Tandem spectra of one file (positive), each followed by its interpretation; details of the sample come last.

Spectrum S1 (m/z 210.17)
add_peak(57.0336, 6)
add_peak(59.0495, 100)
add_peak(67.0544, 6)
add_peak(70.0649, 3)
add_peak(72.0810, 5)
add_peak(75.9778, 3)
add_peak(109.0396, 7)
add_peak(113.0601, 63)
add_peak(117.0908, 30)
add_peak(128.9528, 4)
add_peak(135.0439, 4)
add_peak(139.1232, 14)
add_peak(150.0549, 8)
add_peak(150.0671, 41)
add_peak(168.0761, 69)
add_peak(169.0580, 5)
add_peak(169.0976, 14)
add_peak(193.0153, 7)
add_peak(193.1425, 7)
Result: Small ions: 139.1232 C8H15N2+. No formula scored well. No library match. RT = 7.0 min

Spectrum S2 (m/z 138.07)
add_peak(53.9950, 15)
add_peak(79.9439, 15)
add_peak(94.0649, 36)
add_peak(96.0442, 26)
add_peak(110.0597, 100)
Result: No formula scored well. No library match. RT = 7.0 min

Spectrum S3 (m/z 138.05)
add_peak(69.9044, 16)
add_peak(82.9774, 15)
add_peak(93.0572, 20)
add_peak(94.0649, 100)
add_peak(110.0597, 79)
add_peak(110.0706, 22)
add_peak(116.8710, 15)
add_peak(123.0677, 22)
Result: No formula scored well. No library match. RT = 7.0 min

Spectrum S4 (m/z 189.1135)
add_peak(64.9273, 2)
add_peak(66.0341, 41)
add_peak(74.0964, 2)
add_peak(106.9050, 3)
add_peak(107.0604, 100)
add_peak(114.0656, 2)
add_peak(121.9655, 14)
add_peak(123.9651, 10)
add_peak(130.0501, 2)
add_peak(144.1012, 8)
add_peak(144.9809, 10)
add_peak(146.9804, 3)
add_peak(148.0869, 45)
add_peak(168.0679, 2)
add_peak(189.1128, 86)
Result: Small ions: 148.0869 C8H10N3+, 107.0604 C6H7N2+, 66.0341 C4H4N+. No formula scored well. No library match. RT = 7.0 min

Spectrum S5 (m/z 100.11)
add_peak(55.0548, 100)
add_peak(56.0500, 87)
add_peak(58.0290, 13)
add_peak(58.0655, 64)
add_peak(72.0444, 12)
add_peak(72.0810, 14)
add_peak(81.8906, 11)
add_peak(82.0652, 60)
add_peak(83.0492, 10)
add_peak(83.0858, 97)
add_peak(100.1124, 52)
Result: No formula scored well. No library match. RT = 7.1 min

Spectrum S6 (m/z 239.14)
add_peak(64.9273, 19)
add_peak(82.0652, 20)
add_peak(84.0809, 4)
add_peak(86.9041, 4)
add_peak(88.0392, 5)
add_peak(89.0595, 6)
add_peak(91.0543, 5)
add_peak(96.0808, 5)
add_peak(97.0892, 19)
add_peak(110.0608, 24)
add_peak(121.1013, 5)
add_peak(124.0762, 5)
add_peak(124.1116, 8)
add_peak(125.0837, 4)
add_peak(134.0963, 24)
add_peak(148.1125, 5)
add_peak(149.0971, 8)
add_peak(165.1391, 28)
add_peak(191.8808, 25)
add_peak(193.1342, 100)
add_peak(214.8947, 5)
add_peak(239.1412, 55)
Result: Small ions: 165.1391 C10H17N2+, 148.1125 C10H14N+, 134.0963 C9H12N+, 124.1116 C8H14N+, 124.0762 C7H10NO+, 89.0595 C4H9O2+, 88.0392 C3H6NO2+, 82.0652 C5H8N+. No formula scored well. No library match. RT = 7.0 min

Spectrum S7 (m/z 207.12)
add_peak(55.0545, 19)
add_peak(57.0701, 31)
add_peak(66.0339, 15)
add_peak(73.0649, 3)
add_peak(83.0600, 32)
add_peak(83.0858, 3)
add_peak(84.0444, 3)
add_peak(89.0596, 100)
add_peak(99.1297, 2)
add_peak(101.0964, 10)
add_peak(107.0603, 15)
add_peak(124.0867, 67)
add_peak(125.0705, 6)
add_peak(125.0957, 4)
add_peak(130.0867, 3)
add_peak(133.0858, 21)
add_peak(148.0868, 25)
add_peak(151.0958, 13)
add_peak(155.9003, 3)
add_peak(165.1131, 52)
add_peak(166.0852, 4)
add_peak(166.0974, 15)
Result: Small ions: 133.0858 C6H13O3+, 125.0705 C6H9N2O+, 124.0867 C6H10N3+, 83.0600 C4H7N2+, 66.0339 C4H4N+, 57.0701 C4H9+, 55.0545 C4H7+. No formula scored well. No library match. RT = 7.0 min

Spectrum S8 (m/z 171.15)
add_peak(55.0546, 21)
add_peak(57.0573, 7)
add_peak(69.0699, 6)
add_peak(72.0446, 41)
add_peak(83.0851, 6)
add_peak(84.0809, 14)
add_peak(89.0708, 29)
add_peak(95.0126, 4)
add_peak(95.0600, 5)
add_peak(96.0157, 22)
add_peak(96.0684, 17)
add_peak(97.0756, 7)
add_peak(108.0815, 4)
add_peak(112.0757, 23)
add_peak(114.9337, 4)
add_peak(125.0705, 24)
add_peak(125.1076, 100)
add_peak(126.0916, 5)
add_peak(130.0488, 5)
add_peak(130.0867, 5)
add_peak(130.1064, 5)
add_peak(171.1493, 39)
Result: Small ions: 126.0916 C7H12NO+, 125.1076 C7H13N2+, 112.0757 C6H10NO+, 97.0756 C5H9N2+, 89.0708 C3H9N2O+, 84.0809 C5H10N+, 83.0851 C6H11+, 72.0446 C3H6NO+, 69.0699 C5H9+, 55.0546 C4H7+. No formula scored well. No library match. RT = 7.2 min

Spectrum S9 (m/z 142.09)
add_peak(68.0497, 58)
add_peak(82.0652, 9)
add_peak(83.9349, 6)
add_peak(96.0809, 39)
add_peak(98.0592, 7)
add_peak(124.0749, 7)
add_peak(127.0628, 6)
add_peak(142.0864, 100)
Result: No formula scored well. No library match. RT = 7.1 min

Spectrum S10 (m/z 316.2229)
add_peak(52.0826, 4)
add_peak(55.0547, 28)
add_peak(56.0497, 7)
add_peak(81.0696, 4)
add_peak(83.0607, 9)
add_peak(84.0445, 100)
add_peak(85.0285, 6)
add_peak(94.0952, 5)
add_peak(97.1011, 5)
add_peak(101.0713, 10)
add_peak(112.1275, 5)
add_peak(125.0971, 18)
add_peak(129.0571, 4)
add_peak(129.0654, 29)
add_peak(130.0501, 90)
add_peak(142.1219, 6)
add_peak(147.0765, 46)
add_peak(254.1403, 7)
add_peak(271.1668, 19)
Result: Small ions: 147.0765 C5H11N2O3+, 130.0501 C5H8NO3+, 129.0654 C5H9N2O2+, 101.0713 C4H9N2O+, 97.1011 C7H13+, 85.0285 C4H5O2+, 84.0445 C4H6NO+, 83.0607 C4H7N2+, 56.0497 C3H6N+, 55.0547 C4H7+. No formula scored well. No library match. RT = 7.1 min

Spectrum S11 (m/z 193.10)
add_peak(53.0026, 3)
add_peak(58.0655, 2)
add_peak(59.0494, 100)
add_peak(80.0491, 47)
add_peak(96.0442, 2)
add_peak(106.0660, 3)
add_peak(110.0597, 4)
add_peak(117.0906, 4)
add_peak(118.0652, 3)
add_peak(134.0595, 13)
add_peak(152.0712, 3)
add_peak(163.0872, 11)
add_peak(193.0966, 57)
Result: Small ions: 59.0494 C3H7O+. No formula scored well. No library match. RT = 7.2 min

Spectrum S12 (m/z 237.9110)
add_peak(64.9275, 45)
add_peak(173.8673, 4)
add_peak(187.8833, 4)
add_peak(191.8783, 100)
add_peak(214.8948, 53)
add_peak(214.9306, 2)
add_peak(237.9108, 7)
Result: Likely inorganic or metal-containing ion. (p = 0.80). RT = 7.1 min

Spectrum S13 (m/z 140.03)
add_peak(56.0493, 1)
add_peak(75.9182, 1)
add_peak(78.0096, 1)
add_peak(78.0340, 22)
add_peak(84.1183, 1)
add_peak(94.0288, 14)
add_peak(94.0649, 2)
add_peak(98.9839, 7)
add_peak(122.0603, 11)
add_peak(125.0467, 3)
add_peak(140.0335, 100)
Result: Small ions: 56.0493 C3H6N+. No formula scored well. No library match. RT = 7.1 min

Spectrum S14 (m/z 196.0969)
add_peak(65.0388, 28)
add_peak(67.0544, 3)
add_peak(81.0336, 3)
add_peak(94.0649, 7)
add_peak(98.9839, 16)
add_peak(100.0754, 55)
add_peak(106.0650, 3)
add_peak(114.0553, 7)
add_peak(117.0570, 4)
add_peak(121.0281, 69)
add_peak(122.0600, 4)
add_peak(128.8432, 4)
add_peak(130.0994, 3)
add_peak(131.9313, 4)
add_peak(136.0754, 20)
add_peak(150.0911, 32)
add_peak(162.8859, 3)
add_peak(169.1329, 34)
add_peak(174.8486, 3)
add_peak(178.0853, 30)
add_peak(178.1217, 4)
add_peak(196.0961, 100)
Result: Small ions: 150.0911 C9H12NO+, 136.0754 C8H10NO+, 122.0600 C7H8NO+, 114.0553 C5H8NO2+, 100.0754 C5H10NO+, 94.0649 C6H8N+, 65.0388 C5H5+. No formula scored well. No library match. RT = 7.2 min

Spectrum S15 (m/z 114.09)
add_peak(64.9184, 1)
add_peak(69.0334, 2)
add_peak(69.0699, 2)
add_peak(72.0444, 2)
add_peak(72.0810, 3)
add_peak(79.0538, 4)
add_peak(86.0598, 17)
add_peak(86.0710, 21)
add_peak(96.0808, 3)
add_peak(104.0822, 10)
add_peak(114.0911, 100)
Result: Small ions: 96.0808 C6H10N+, 86.0710 C3H8N3+, 86.0598 C4H8NO+, 72.0810 C4H10N+, 72.0444 C3H6NO+, 69.0699 C5H9+, 69.0334 C4H5O+. No formula scored well. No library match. RT = 7.0 min

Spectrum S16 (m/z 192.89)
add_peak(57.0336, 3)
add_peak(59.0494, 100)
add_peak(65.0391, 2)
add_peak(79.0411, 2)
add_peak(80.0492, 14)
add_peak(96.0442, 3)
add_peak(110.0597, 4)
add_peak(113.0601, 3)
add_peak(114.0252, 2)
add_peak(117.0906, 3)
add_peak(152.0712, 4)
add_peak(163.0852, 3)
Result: No formula scored well. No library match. RT = 7.0 min

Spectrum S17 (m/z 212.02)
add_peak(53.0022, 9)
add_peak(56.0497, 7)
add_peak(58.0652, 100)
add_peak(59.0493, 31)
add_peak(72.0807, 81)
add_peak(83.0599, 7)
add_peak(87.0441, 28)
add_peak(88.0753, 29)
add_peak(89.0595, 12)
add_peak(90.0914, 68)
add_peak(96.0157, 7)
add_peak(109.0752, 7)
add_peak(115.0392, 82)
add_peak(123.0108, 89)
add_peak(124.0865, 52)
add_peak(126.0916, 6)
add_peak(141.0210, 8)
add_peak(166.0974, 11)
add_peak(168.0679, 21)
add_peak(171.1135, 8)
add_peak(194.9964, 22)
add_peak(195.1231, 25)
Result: Small ions: 88.0753 C4H10NO+. No formula scored well. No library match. RT = 7.0 min

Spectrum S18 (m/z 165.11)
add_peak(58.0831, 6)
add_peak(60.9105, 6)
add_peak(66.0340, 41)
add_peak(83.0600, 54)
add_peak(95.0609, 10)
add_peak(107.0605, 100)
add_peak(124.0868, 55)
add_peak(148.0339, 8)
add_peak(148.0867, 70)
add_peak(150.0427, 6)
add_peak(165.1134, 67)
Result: Possibly a dimer of the ion at 83.0600. Small ions: 83.0600 C4H7N2+. No formula scored well. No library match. RT = 7.2 min

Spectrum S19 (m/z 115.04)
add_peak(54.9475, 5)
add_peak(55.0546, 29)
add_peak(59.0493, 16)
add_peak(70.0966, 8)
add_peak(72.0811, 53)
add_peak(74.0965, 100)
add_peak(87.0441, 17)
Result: Small ions: 87.0441 C4H7O2+, 59.0493 C3H7O+, 55.0546 C4H7+. No formula scored well. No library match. RT = 7.1 min

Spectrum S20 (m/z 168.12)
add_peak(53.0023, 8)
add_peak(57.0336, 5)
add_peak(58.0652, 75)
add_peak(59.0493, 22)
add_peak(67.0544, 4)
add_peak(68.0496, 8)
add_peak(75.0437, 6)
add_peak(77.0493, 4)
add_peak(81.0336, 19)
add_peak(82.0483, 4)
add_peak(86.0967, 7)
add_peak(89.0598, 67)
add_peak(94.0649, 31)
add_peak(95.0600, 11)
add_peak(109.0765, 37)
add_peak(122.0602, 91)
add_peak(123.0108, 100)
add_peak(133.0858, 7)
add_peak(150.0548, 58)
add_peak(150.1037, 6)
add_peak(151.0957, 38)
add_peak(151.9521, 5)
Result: No formula scored well. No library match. RT = 7.2 min

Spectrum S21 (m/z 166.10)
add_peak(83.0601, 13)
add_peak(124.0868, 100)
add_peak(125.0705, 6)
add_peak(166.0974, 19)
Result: No formula scored well. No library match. RT = 7.1 min

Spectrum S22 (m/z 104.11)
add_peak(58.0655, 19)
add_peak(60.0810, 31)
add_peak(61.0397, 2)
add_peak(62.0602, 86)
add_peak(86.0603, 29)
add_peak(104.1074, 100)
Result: No formula scored well. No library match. RT = 7.1 min

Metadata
Species: Homo sapiens
Acquired on: Q Exactive
Run details: smoking: Smoker; method: pHILIC, Q Exactive, positive mode MS/MS; extract: chloroform/methanol/water (1:3:1); clinical group: resistant hypertension patients; material: urine
Title: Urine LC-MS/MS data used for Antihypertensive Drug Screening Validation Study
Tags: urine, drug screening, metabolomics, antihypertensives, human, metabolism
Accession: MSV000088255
